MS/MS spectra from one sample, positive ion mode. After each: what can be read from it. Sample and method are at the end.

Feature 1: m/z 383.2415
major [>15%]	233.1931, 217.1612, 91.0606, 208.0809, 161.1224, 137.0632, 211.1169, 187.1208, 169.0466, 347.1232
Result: Unassigned. It comes off at 5.5 min.

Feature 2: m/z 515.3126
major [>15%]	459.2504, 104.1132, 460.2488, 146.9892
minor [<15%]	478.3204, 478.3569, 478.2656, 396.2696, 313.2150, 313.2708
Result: Neutral losses: C4H8 to 459.2504. It comes off at 6.9 min.

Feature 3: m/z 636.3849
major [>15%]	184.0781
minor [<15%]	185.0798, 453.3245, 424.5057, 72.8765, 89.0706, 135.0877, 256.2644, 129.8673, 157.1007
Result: Tentative composition C31H59NO10P+. This scan alone may not settle the call. Much of the strong signal is not assigned to this ion. It comes off at 7.1 min.

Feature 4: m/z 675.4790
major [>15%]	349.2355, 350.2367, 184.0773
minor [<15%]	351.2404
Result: Tentative composition C38H68NaO8+. It comes off at 7.3 min.

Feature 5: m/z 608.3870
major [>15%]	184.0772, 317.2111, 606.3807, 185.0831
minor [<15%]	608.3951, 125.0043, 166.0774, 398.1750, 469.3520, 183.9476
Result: Tentative composition C30H59NO9P+. This scan alone may not settle the call. It comes off at 7.3 min.

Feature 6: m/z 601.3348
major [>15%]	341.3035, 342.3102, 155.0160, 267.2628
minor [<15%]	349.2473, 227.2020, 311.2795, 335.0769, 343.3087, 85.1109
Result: Tentative composition C27H54O12P+. This ion alone may not settle the call. It comes off at 7.3 min.

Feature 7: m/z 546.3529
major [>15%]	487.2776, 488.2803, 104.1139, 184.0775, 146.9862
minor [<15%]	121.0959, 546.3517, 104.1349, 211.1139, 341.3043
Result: A weak lead: LPC 18:0 or its isomer PC O-18:0, C26H54NO7P, [M+Na]+. It comes off at 7.5 min.

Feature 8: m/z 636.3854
major [>15%]	184.0759 [C12H10NO+], 455.3330, 636.3827 [C31H59NO10P+ (precursor)]
minor [<15%]	125.0063, 341.3080, 186.0798, 127.8905, 184.1254, 152.1574, 185.0798
Result: Tentative composition C31H59NO10P+. It comes off at 7.6 min.

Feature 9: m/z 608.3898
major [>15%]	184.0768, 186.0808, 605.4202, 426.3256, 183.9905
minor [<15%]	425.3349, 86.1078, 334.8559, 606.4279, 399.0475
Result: Tentative composition C30H59NO9P+. This scan alone may not settle the call. It comes off at 7.7 min.

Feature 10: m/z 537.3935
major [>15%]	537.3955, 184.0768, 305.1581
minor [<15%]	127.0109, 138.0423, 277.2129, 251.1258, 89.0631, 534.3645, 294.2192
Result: No annotation. It comes off at 7.7 min.

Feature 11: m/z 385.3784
major [>15%]	324.3253 [C21H42NO+ (loss of C2H7NO)], 325.3301
minor [<15%]	326.3315, 109.1134, 93.0774, 251.0535, 160.1022, 119.0899, 201.1266, 324.4016
Result: Tentative composition C23H49N2O2+. It comes off at 7.7 min.

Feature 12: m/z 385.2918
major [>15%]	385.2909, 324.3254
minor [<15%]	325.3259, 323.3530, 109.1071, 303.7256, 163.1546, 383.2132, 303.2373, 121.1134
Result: By mass alone: 163.1546 C6H19N4O+. It comes off at 7.8 min.

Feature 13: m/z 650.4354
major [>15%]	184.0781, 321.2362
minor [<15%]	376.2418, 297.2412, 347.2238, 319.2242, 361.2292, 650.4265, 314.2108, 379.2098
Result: Tentative composition C33H65NO9P+. This scan alone may not settle the call. Much of the strong signal is not assigned to this ion. It comes off at 7.9 min.

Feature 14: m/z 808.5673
major [>15%]	184.0755 [C12H10NO+], 808.5656 [C42H83NO11P+ (precursor)]
minor [<15%]	791.5565, 185.0826, 772.5294, 650.4315, 790.5514, 538.3990, 652.4368, 755.5236 [C42H76O9P+ (loss of 2 H2O + NH3)]
Result: Likely formula C42H82NO11P ([M+H]+, ion C42H83NO11P+). Class: Glycerophospholipids. It comes off at 7.9 min.
Structure candidates, most likely first: CCCCCCCCCCCCCCCC(=O)OCC(COP(=O)([O-])OCC[N+](C)(C)C)OC(=O)CCCCCCCC1OOC(CCCCCCCC)O1 as [M+H]+ (38%) | CCCCCCCCCCCCCCCC(=O)OCC(COP(=O)(O)OCC[N+](C)(C)C)OC(=O)CCCCCCCC1OOOC1CCCCCCCC as [M]+ (5%) | something else (57%)

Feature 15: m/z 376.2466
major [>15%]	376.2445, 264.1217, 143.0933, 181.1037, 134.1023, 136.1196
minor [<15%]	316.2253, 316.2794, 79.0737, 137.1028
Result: Neutral losses: C2H4O2 to 316.2253. It comes off at 8.0 min.

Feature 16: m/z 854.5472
major [>15%]	184.0765 [C12H10NO+], 537.3958 [C35H53O4+], 185.0846 [C12H11NO+•]
minor [<15%]	339.2943, 795.4915, 852.5392, 132.1035, 613.4987, 646.1772, 242.0153
Result: Tentative composition C46H81NO11P+. This scan alone may not settle the call. It comes off at 8.2 min.

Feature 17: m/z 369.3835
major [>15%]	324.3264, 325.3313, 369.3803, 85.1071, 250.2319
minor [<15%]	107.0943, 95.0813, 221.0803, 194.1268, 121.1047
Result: Tentative composition C23H49N2O+. It comes off at 8.4 min.

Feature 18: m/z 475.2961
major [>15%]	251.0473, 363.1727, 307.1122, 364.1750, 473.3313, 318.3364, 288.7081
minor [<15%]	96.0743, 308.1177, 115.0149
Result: Likely formula C28H43O4P ([M+H]+, ion C28H44O4P+). It comes off at 8.7 min.

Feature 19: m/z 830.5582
major [>15%]	184.0768 [C12H10NO+], 828.5341
minor [<15%]	830.5535 [C44H81NO11P+ (precursor)], 435.3456 [C27H47O4+], 310.3087 [C20H40NO+], 645.4728, 185.0791, 187.1588, 341.2996, 159.1122
Result: Tentative composition C44H81NO11P+. This scan alone may not settle the call. It comes off at 8.9 min.

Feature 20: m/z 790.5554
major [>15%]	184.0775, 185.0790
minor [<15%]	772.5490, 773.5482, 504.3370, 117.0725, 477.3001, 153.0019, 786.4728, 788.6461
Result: Tentative composition C42H81NO10P+. Much of the strong signal is not assigned to this ion. It comes off at 8.9 min.

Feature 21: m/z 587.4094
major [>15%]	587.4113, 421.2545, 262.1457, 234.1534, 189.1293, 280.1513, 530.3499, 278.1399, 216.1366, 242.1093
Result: Not annotated. It comes off at 8.9 min.

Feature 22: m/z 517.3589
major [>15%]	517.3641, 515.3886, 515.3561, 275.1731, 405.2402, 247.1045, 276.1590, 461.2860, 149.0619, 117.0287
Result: Unassigned. It comes off at 9.0 min.

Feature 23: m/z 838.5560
major [>15%]	184.0764 [C12H10NO+], 779.4765, 836.5220, 821.5568 [C46H80NO9P+•]
minor [<15%]	537.4008, 603.3994 [C32H60O8P+], 838.5615 [C46H81NO10P+ (precursor)], 538.4077, 777.4794, 699.5120 [C43H72O5P+]
Result: Likely formula C46H80NO10P ([M+H]+, ion C46H81NO10P+). Class: Glycerophospholipids. It comes off at 9.1 min.

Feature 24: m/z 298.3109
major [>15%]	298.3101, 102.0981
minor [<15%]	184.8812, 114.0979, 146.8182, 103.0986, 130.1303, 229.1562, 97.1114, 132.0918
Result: Tentative composition C19H40NO+. This scan alone may not settle the call. Much of the strong signal is not assigned to this ion. It comes off at 9.4 min.

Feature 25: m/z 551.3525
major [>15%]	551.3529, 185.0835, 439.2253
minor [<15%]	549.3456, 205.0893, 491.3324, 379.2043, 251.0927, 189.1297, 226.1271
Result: Neutral losses: C2H4O2 to 491.3324. It comes off at 9.4 min.

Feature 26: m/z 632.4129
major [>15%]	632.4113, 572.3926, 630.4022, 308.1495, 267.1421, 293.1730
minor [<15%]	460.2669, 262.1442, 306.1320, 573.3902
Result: Neutral losses: C2H4O2 to 572.3926. It comes off at 9.5 min.

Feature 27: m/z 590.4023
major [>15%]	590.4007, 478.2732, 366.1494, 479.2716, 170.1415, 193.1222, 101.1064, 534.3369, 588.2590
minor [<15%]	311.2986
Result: By mass alone: 101.1064 C5H13N2+. It comes off at 9.7 min.

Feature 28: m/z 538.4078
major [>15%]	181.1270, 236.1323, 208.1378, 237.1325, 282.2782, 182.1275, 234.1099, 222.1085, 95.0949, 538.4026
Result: Tentative composition C31H56NO6+. This scan alone may not settle the call. It comes off at 9.7 min.

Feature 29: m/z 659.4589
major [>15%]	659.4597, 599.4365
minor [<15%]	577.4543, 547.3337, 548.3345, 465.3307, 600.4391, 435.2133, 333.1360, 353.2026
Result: Neutral losses: C2H4O2 to 599.4365. It comes off at 9.8 min.

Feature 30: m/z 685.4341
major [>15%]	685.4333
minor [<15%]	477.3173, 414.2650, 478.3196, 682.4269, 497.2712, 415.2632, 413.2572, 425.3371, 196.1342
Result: Tentative composition C42H63NaO4P+. This ion alone may not settle the call. It comes off at 9.9 min.

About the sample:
Organism or sample type: Mus musculus
Acquired on: maXis
This injection: method: extraction ethanol-water (9:1); C18 positive ESI; extract: ethanol-water (9:1); genotype: specific pathogen free; sex: female; health: healthy
Study: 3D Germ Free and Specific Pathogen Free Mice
